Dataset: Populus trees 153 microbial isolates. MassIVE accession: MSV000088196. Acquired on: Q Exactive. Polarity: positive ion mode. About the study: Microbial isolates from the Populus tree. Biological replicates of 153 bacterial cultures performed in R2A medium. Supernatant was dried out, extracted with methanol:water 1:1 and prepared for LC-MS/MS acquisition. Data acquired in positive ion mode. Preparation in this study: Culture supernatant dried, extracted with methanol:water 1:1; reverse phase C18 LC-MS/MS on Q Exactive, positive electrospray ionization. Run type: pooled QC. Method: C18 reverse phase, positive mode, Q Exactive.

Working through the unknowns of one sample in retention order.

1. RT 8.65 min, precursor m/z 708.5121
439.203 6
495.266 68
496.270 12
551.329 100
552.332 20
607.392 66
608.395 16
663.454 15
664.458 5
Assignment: Losses from the precursor: C2H7N to 663.454. Candidate ion formulas, none certain: C44H71NO4P+ (70% of fragment height).

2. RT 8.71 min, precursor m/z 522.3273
101.060 37 C5H9O2+
109.101 24 C8H13+
111.081 46 C7H11O+
113.060 64 C6H9O2+
115.075 30 C6H11O2+
121.101 20 C9H13+
123.080 100 C8H11O+
125.060 15 C7H9O2+
131.070 16 C6H11O3+
137.096 22 C9H13O+
139.075 27 C8H11O2+
141.091 15 C8H13O2+
157.086 21 C8H13O3+
181.122 16 C11H17O2+
Assignment: Best ion formula, uncertain: C25H48NO10+.

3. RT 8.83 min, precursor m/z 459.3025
109.065 5
109.101 4 C8H13+
113.060 8
119.086 10 C9H11+
121.101 4 C9H13+
123.080 11
135.080 6
137.096 6
169.086 7
235.052 8 C12H12O3P+
291.115 29 C16H20O3P+
347.178 100 C20H28O3P+
348.180 14
403.241 5 C24H36O3P+
Assignment: C28H44O3P+; most likely C28H43O3P as [M+H]+. No structure assigned. Likely class: Benzene and substituted derivatives.
Ranked candidates for C28H43O3P [M+H]+: bis(2,4-ditert-butylphenyl) hydrogen phosphite, CC(C)(C)c1ccc(OP(O)Oc2ccc(C(C)(C)C)cc2C(C)(C)C)c(C(C)(C)C)c1 0.32; bis(2,6-ditert-butylphenyl) hydrogen phosphite, CC(C)(C)c1cccc(C(C)(C)C)c1OP(O)Oc1c(C(C)(C)C)cccc1C(C)(C)C 0.05; CC(C)(C)c1cc(-c2cc(C(C)(C)C)cc(C(C)(C)C)c2OPO)c(O)c(C(C)(C)C)c1 0.04; bis(3,4-ditert-butylphenyl) hydrogen phosphite, CC(C)(C)c1ccc(OP(O)Oc2ccc(C(C)(C)C)c(C(C)(C)C)c2)cc1C(C)(C)C 0.03; bis(3,5-ditert-butylphenyl) hydrogen phosphite, CC(C)(C)c1cc(OP(O)Oc2cc(C(C)(C)C)cc(C(C)(C)C)c2)cc(C(C)(C)C)c1 0.03; other 0.53

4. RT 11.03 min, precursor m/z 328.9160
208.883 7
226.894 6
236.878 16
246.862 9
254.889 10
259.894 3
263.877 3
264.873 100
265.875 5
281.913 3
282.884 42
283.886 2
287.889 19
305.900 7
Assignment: Likely inorganic or metal-containing ion.
